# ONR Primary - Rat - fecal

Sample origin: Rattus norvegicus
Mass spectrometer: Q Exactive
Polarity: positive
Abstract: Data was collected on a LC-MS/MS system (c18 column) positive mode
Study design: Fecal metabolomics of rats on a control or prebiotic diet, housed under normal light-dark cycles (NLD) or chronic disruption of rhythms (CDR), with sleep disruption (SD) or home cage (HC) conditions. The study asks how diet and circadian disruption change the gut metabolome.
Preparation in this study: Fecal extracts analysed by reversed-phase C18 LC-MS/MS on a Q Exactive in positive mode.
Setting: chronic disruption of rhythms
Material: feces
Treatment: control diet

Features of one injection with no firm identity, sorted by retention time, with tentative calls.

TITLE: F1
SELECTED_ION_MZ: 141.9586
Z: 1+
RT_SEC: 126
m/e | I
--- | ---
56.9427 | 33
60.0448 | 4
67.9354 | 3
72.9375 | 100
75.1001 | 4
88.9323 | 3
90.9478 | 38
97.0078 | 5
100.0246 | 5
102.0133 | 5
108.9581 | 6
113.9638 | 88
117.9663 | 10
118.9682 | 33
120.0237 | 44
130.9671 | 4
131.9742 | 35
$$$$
Reads as inorganic or metal-containing ion.

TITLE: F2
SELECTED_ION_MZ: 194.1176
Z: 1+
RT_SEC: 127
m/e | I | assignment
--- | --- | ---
58.0656 | 20 | C3H8N+
71.9522 | 6 | 
107.0491 | 4 | C7H7O+ (C4H9NO lost)
111.9683 | 4 | 
130.9890 | 3 | 
135.0441 | 63 | C8H7O2+ (C3H9N lost)
136.0475 | 3 | 
194.1177 | 100 | precursor
$$$$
Tentatively (4-carboxyphenyl)methyl-trimethylazanium, C[N+](C)(C)Cc1ccc(C(=O)O)cc1 or a related isomer (C11H16NO2, [M]+).
Candidates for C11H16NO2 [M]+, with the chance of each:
(4-carboxyphenyl)methyl-trimethylazanium, C[N+](C)(C)Cc1ccc(C(=O)O)cc1: 0.48
(3-carboxyphenyl)methyl-trimethylazanium, C[N+](C)(C)Cc1cccc(C(=O)O)c1: 0.06
not listed: 0.46

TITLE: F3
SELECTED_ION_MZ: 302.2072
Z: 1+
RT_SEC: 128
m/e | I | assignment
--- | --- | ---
72.0811 | 53 | C4H10N+
86.0967 | 7 | C5H12N+
143.1180 | 100 | C7H15N2O+
171.1129 | 26 | C8H15N2O2+
231.1723 | 6 | 
$$$$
Ion C14H28N3O4+, likely [M+H]+ of C14H27N3O4; structure open.
Candidates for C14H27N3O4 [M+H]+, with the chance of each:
Ala-Val-Leu, CC(C)CC(NC(=O)C(NC(=O)C(C)N)C(C)C)C(=O)O: 0.30
Ala-Val-Ile, CCC(C)C(NC(=O)C(NC(=O)C(C)N)C(C)C)C(=O)O: 0.09
Val-Ala-Ile, CCC(C)C(NC(=O)C(C)NC(=O)C(N)C(C)C)C(=O)O: 0.06
Gly-Ile-Ile, CCC(C)C(NC(=O)C(NC(=O)CN)C(C)CC)C(=O)O: 0.05
CNCC(=O)NC(C(=O)NC(CC(C)C)C(=O)O)C(C)C (in silico): 0.03
not listed: 0.47

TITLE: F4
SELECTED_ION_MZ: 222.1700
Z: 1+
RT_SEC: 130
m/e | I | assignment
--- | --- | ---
55.9986 | 4 | 
58.0656 | 8 | C3H8N+
83.9340 | 3 | 
91.1030 | 4 | 
91.9123 | 6 | 
119.0493 | 9 | 
163.0756 | 9 | 
163.1233 | 100 | C10H15N2+ (CH5N3 lost)
178.1231 | 6 | 
222.1717 | 35 | precursor
$$$$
Ion C11H20N5+, likely [M+H]+ of C11H19N5; structure open.

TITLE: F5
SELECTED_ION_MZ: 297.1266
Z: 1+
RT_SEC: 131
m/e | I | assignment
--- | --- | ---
84.9600 | 12 | 
103.9305 | 3 | 
104.0529 | 4 | 
120.0808 | 100 | C8H10N+
139.0500 | 4 | C6H7N2O2+
150.0584 | 7 | C5H12NO2S+
158.9276 | 4 | 
204.9342 | 13 | 
232.9284 | 37 | 
250.9391 | 20 | 
$$$$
Likely H-Phe-Met-OH, CSCCC(NC(=O)C(N)Cc1ccccc1)C(=O)O or a close isomer (C14H20N2O3S, [M+H]+). Likely class: Carboxylic acids and derivatives.
Candidates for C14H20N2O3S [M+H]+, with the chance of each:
H-Phe-Met-OH, CSCCC(NC(=O)C(N)Cc1ccccc1)C(=O)O: 0.73
not listed: 0.27

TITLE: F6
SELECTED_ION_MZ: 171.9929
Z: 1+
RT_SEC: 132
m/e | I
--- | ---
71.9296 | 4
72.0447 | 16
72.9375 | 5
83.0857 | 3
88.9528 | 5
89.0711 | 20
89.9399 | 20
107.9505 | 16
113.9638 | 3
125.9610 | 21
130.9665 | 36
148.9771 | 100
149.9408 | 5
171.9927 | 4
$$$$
Reads as inorganic or metal-containing ion.

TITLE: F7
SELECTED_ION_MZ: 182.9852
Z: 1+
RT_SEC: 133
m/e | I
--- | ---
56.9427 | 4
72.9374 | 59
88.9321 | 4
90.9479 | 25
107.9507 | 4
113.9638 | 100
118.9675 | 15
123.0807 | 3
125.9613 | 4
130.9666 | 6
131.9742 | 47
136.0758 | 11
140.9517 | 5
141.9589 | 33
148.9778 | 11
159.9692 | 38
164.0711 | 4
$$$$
Reads as inorganic or metal-containing ion.

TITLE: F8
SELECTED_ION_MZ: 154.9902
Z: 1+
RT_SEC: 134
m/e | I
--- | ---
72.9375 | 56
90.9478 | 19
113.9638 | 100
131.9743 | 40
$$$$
Reads as inorganic or metal-containing ion.

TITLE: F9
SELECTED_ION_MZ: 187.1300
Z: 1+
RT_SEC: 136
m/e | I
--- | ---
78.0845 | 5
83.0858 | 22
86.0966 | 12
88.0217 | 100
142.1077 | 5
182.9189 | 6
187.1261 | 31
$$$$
Unassigned.

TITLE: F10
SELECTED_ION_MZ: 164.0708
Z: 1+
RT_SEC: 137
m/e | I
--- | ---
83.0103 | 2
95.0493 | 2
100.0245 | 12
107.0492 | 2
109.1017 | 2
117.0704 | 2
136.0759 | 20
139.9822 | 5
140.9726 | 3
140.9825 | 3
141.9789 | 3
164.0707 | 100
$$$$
Ion C9H10NO2+, likely [M+H]+ of C9H9NO2; structure open.

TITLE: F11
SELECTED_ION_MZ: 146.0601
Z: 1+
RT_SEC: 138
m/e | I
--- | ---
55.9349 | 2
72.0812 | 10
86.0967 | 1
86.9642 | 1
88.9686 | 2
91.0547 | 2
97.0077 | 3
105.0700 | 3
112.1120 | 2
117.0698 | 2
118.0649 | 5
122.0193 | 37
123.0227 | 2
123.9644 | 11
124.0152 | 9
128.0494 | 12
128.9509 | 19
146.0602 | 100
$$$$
Composition C9H8NO+; not identified further.

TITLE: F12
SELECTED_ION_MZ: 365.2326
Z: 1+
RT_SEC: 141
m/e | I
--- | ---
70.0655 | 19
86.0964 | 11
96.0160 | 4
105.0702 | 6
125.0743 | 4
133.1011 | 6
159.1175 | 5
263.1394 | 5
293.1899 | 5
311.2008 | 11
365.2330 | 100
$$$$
Neutral losses: 3 H2O to 311.2008. Low-mass fragments fit 159.1175 C12H15+, 133.1011 C10H13+, 105.0702 C8H9+, 86.0964 C5H12N+, 70.0655 C4H8N+. Often a marker: 86.0964 (leucine or isoleucine immonium), 70.0655 (proline immonium); isomers are possible.

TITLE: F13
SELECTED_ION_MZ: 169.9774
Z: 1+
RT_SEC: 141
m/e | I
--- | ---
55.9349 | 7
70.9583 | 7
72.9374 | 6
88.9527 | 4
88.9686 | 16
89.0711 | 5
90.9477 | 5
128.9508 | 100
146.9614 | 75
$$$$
Reads as inorganic or metal-containing ion.

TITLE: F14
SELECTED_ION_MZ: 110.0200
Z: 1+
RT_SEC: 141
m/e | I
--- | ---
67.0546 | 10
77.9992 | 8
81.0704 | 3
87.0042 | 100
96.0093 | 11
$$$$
Probably not a sample metabolite as such: magnesium adduct ion, MgC2H4N3O+. This scan alone may not settle the call.

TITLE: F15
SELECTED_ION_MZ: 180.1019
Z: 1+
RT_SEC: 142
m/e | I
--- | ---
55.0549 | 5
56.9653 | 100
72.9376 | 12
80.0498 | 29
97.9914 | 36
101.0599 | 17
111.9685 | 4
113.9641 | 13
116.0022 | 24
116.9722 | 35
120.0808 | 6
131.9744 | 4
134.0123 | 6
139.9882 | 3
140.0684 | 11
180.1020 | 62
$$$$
Best ion formula, uncertain: C10H14NO2+. Some main peaks are unassigned, so the spectrum may be mixed.
